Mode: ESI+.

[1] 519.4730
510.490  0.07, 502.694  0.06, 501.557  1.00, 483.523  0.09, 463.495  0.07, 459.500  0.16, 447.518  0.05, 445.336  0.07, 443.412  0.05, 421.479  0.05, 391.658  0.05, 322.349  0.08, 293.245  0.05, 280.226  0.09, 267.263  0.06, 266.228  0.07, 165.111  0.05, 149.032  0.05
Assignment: Tentative composition C32H64NaO3+. This ion alone may not settle the call. Retention 3831 s.

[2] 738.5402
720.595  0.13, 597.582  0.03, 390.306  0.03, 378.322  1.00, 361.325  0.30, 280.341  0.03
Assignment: Ion formula C42H77NO7P+; adduct and structure open. A better scan would help confirm this. Retention 3372 s.

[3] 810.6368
751.530  0.04, 669.619  0.08 [C45H81O3+ (loss of C2H8NO4P)], 630.617  0.03, 627.529  0.13, 605.545  0.08, 474.371  0.19 [C26H53NO4P+], 421.368  0.06 [C27H49O3+], 419.352  0.33 [C27H47O3+], 393.336  0.06 [C25H45O3+], 392.293  0.06 [C20H43NO4P+], 376.394  0.08 [C26H50N+], 365.305  0.07 [C23H41O3+], 362.277  0.03, 339.289  0.13 [C21H39O3+], 337.274  1.00 [C21H37O3+], 330.280  0.03, 294.316  0.03, 264.269  0.21 [C18H34N+], 252.269  0.04 [C17H34N+], 207.999  0.04, 184.073  0.36 [C5H15NO4P+], 146.982  0.19, 135.117  0.04, 123.117  0.03, 121.101  0.05 [C9H13+], 109.101  0.06 [C8H13+], 97.101  0.04, 95.085  0.08 [C7H11+]
Assignment: Tentative composition C47H89NO7P+. Confidence 0.59. Retention 3819 s.

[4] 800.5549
800.557  0.04 [C45H80NNaO7P+ (precursor)], 757.514  0.43 [C43H75NaO7P+ (loss of C2H5N)], 677.548  0.05, 659.538  0.36, 637.556  0.09, 489.238  0.21 [C25H39NaO6P+], 445.269  0.05 [C21H43NaO6P+], 427.258  0.02, 414.275  0.04, 307.300  0.15 [C21H39O+], 186.078  0.04, 185.077  0.11, 184.073  1.00, 176.992  0.04, 164.008  0.41 [C2H8NNaO4P+], 145.998  0.07 [C2H6NNaO3P+], 135.117  0.02, 125.000  0.03, 121.101  0.03, 120.966  0.27, 109.101  0.02, 97.065  0.02, 95.085  0.03
Assignment: Tentative composition C45H80NNaO7P+. Class: Glycerophospholipids. Confidence 0.74. Retention 3502 s.

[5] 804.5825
804.587  0.26 [C45H84NNaO7P+ (precursor)], 762.547  0.04, 761.546  1.00 [C43H79NaO7P+ (loss of C2H5N)], 706.583  0.04, 681.579  0.05, 663.568  0.32 [C43H76NaO3+ (loss of C2H8NO4P)], 641.588  0.16, 605.551  0.23, 493.270  0.10 [C25H43NaO6P+], 465.238  0.07 [C23H39NaO6P+], 442.307  0.02, 414.275  0.03, 385.274  0.05 [C25H37O3+], 335.331  0.05 [C23H43O+], 307.300  0.05 [C21H39O+], 186.078  0.04, 185.077  0.06, 184.074  0.40, 164.009  0.48 [C2H8NNaO4P+], 145.998  0.06 [C2H6NNaO3P+], 121.101  0.02, 120.966  0.17, 95.085  0.02
Assignment: Tentative composition C45H84NNaO7P+. Class: Glycerophospholipids. Confidence 0.74. Retention 3720 s.

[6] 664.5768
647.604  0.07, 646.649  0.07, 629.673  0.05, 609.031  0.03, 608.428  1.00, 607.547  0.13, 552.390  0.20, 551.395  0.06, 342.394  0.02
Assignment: Tentative composition C41H76NO5+. The selected precursor is its M+2 isotope peak. Retention 3715 s.

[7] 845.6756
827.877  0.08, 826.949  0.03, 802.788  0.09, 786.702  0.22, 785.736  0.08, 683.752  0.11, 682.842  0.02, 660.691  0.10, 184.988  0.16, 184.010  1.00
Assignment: Tentative composition C48H95NO8P+. The selected precursor is its M+1 isotope peak. Retention 3864 s.

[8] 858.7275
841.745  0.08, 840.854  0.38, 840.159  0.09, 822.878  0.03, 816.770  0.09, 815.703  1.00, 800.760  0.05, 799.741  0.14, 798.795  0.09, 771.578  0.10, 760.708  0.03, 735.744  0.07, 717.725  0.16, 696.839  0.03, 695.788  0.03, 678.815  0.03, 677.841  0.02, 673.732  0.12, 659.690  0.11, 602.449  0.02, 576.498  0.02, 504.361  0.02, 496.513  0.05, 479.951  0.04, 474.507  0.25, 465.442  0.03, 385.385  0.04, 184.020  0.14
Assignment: Tentative composition C50H98NO9+. The selected precursor is its M+2 isotope peak. Retention 3868 s.

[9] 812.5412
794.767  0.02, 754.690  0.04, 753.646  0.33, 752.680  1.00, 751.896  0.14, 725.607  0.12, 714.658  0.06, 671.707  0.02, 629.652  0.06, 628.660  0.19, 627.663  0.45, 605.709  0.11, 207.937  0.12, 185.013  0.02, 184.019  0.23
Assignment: Tentative composition C44H79NO10P+. A better scan would help confirm this. Some main peaks are unassigned, so the spectrum may be mixed. Retention 3601 s.

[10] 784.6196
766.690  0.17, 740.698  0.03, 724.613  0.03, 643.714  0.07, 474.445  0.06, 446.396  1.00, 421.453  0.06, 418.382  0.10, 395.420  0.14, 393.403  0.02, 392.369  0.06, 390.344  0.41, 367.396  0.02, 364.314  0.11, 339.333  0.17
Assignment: Ion formula C45H87NO7P+; adduct and structure open. A better scan would help confirm this. Retention 3779 s.

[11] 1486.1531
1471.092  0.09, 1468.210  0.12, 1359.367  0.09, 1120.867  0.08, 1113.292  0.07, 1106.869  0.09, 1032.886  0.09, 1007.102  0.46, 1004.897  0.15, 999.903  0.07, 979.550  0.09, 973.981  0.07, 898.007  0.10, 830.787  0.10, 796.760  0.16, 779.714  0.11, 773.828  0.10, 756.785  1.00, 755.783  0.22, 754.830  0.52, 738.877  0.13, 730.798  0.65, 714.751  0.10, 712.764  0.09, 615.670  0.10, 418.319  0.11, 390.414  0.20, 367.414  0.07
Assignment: Tentative composition C82H164N2NaO14P2+. This ion alone may not settle the call. Some main peaks are unassigned, so the spectrum may be mixed. Retention 3634 s.

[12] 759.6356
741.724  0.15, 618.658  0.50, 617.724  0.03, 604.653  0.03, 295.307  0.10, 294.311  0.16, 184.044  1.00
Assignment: A weak lead: SM 38:1;O2, C43H87N2O6P, [M+H]+. Confidence 0.69. Retention 3461 s.

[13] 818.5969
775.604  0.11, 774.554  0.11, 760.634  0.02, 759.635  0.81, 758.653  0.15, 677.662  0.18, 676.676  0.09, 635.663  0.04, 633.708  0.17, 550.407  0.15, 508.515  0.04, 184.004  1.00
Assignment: Tentative composition C46H86NNaO7P+. This ion alone may not settle the call. Retention 3411 s.

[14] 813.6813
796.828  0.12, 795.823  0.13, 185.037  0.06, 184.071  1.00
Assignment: Ion formula C47H94N2O6P+; adduct and structure open. Retention 3641 s.

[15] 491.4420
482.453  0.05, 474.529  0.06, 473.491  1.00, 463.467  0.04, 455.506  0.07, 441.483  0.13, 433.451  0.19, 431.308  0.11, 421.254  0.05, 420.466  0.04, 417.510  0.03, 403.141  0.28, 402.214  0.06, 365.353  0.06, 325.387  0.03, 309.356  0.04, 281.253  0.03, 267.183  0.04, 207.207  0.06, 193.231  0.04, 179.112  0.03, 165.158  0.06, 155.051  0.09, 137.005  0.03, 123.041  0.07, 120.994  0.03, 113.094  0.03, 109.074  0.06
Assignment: Tentative composition C30H60NaO3+. This ion alone may not settle the call. Retention 3678 s.

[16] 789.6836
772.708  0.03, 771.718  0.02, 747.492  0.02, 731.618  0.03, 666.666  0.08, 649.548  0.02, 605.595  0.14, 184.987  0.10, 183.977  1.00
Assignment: Tentative composition C45H94N2O6P+. This ion alone may not settle the call. Some main peaks are unassigned, so the spectrum may be mixed. Retention 3728 s.

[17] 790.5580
772.752  0.03, 771.769  0.02, 731.603  0.03, 649.665  0.05, 605.622  1.00 [C41H81O2+ (loss of CNO8P)], 185.010  0.02, 184.017  0.18
Assignment: Ion formula C42H81NO10P+; adduct and structure open. Class: Glycerophospholipids. A better scan would help confirm this. Confidence 0.92. Retention 3882 s.

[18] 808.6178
808.618  0.12 [C47H87NO7P+ (precursor)], 766.580  0.12, 765.577  1.00 [C45H82O7P+ (loss of C2H5N)], 685.611  0.06 [C45H81O4+ (loss of C2H6NO3P)], 668.605  0.04, 667.601  0.32 [C45H79O3+ (loss of C2H8NO4P)], 645.618  0.31 [C43H81O3+ (loss of C4H6NO4P)], 625.517  0.06, 497.301  0.25 [C27H46O6P+], 445.269  0.06, 414.275  0.07, 363.362  0.05 [C25H47O+], 335.331  0.05 [C23H43O+], 321.316  0.05 [C22H41O+], 307.300  0.33 [C21H39O+], 184.074  0.28 [C5H15NO4P+], 164.009  0.96, 149.133  0.05 [C11H17+], 146.982  0.08, 145.998  0.12, 135.117  0.10 [C10H15+], 123.117  0.05 [C9H15+], 121.101  0.08 [C9H13+], 120.966  0.58, 109.101  0.08 [C8H13+], 97.101  0.06 [C7H13+], 97.065  0.06 [C6H9O+], 95.085  0.09 [C7H11+]
Assignment: Tentative composition C47H87NO7P+. Class: Glycerophospholipids. Confidence 0.80. Retention 3894 s.

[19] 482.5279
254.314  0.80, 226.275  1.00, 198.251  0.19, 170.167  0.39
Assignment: Ion formula C32H68NO+; adduct and structure open. A better scan would help confirm this. Retention 3711 s.

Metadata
Source: Homo sapiens
Acquired on: LTQ Orbitrap Velos
This injection: material: Calu-3 2B4 cells; time: 12 hours; treatment: MERS-CoV delta4b mutant infection; method: lipidomics, positive mode
Title: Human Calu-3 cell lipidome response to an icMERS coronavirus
